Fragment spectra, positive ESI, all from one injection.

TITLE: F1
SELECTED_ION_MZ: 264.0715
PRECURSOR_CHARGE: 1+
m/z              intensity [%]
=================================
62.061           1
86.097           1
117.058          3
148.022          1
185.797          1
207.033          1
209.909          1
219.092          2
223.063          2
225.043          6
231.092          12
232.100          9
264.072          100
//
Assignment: Small ions: 62.061 C2H8NO+. Formula: undetermined. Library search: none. Retention time: 13.7 min.

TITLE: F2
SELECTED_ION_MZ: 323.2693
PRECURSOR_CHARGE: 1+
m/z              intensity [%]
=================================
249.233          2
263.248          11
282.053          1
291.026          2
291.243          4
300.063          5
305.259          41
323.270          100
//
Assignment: Ion formula C19H35N2O2+; adduct and structure open. Retention time: 13.7 min.

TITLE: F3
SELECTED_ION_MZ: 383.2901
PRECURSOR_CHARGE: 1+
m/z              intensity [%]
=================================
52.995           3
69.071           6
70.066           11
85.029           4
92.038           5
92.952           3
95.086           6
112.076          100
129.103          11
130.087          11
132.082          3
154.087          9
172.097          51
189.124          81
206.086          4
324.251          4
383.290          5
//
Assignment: Small ions: 154.087 C8H12NO2+, 130.087 C6H12NO2+, 129.103 C6H13N2O+, 112.076 C6H10NO+, 95.086 C7H11+, 70.066 C4H8N+. Formula: undetermined. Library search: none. Retention time: 13.7 min.

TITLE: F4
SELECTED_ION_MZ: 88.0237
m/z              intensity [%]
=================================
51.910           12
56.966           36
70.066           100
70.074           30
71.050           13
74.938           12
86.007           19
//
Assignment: Formula: undetermined. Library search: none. Retention time: 13.8 min.

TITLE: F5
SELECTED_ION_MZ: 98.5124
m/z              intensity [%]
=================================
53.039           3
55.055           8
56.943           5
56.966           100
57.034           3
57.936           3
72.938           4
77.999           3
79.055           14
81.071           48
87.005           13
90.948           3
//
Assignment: Formula: undetermined. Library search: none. Retention time: 13.9 min.

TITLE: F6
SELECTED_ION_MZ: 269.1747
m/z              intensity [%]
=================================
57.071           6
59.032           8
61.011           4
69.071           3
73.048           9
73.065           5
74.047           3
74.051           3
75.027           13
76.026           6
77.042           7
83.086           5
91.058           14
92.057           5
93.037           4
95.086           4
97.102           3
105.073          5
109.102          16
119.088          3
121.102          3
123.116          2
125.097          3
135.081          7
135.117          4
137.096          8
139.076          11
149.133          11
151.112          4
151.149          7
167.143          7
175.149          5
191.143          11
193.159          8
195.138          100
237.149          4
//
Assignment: Ion C15H25O4+, likely [M+H]+ of C15H24O4; structure open. Retention time: 14.0 min.
Annotated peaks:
- 195.138 = C12H19O2+
- 193.159 = C13H21O+
- 191.143 = C13H19O+
- 175.149 = C13H19+
- 167.143 = C11H19O+
- 151.149 = C11H19+
- 151.112 = C10H15O+
- 149.133 = C11H17+
- 139.076 = C8H11O2+
- 137.096 = C9H13O+
- 135.081 = C9H11O+
- 109.102 = C8H13+
- 83.086 = C6H11+
- 73.065 = C4H9O+
- 57.071 = C4H9+

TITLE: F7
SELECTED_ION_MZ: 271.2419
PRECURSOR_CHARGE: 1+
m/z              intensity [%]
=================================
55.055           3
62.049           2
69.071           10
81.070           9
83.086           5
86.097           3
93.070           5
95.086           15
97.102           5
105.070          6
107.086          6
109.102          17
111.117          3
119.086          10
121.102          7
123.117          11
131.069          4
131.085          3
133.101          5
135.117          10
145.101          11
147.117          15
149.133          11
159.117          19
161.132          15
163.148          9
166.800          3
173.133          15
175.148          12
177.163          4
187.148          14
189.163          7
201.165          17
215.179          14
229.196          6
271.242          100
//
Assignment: Mass differences fit C3H6 to 229.196, C4H8 to 215.179. Small ions: 173.133 C13H17+, 149.133 C11H17+, 145.101 C11H13+, 135.117 C10H15+, 123.117 C9H15+, 121.102 C9H13+, 119.086 C9H11+, 111.117 C8H15+, 109.102 C8H13+, 107.086 C8H11+, 105.070 C8H9+, 97.102 C7H13+, 95.086 C7H11+, 93.070 C7H9+, 83.086 C6H11+, 81.070 C6H9+, 69.071 C5H9+. Formula: undetermined. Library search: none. Retention time: 14.0 min.

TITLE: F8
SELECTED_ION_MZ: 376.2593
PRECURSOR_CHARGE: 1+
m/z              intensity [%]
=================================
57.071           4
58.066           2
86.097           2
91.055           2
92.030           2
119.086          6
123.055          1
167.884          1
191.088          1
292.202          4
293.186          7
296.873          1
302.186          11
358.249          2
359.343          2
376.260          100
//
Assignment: Tentative composition C21H34N3O3+. Retention time: 14.0 min.

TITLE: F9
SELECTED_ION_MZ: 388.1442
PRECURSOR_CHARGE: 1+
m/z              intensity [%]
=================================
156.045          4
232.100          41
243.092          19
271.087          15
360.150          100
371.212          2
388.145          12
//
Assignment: Mass differences fit CO to 360.150. Formula: undetermined. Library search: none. Retention time: 14.1 min.

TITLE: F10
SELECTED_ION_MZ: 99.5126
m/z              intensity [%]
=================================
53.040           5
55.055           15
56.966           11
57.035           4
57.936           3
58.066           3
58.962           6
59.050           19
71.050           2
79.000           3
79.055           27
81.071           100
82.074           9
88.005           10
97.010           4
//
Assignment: Formula: undetermined. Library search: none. Retention time: 14.2 min.

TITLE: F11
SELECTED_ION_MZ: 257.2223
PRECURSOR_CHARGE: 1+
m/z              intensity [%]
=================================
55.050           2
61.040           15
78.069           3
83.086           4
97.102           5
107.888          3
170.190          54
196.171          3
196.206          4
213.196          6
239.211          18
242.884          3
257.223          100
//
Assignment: Mass differences fit H2O to 239.211. Small ions: 97.102 C7H13+, 83.086 C6H11+. Formula: undetermined. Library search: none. Retention time: 14.2 min.

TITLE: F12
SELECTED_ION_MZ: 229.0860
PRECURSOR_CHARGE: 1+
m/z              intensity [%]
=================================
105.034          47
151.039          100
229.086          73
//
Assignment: Tentatively oxybenzone, COc1ccc(C(=O)c2ccccc2)c(O)c1 or a related isomer (C14H12O3, [M+H]+). Class: Benzene and substituted derivatives. Retention time: 14.3 min.
Annotated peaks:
- 229.086 = precursor
- 151.039 = C8H7O3+
- 105.034 = C7H5O+
Candidates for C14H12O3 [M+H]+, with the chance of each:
- oxybenzone, COc1ccc(C(=O)c2ccccc2)c(O)c1, p=0.48
- (2-hydroxy-5-methoxyphenyl)-phenylmethanone, COc1ccc(O)c(C(=O)c2ccccc2)c1, p=0.05
- (4-hydroxy-3-methoxyphenyl)-phenylmethanone, COc1cc(C(=O)c2ccccc2)ccc1O, p=0.04
- (2,6-dihydroxy-4-methylphenyl)-phenylmethanone, Cc1cc(O)c(C(=O)c2ccccc2)c(O)c1, p=0.04
- something else, p=0.39

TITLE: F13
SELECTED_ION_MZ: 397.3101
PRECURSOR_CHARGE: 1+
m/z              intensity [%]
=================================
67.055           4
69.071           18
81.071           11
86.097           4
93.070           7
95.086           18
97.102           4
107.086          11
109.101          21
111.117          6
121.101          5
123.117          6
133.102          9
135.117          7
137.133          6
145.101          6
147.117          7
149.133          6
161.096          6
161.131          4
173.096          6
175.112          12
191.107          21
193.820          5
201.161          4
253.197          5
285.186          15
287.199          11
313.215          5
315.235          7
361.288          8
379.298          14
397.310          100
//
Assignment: Small ions: 149.133 C11H17+, 137.133 C10H17+, 135.117 C10H15+, 133.102 C10H13+, 109.101 C8H13+, 107.086 C8H11+, 97.102 C7H13+, 95.086 C7H11+, 93.070 C7H9+, 86.097 C5H12N+, 81.071 C6H9+, 69.071 C5H9+, 67.055 C5H7+. Formula: undetermined. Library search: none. Retention time: 14.5 min.

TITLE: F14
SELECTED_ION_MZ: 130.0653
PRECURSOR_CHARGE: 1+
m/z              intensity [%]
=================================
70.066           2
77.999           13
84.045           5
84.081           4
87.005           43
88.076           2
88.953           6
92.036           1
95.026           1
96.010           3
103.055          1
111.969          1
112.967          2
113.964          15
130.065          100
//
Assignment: Formula: undetermined. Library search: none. Retention time: 14.7 min.

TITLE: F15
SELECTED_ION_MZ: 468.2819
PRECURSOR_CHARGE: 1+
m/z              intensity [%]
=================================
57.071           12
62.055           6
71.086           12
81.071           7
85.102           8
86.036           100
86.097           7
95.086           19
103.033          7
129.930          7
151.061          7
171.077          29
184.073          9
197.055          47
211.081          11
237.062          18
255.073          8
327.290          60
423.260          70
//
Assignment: Small ions: 151.061 C5H11O5+, 95.086 C7H11+, 86.097 C5H12N+, 71.086 C5H11+. Formula: undetermined. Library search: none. Retention time: 14.8 min.

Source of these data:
Sample origin: Caenorhabditis elegans
Mass spectrometer: Q Exactive HF
This injection: method: MS2 acquisition: top5; material: spent medium (exo-metabolome); genotype: glo-1 null mutant
Project: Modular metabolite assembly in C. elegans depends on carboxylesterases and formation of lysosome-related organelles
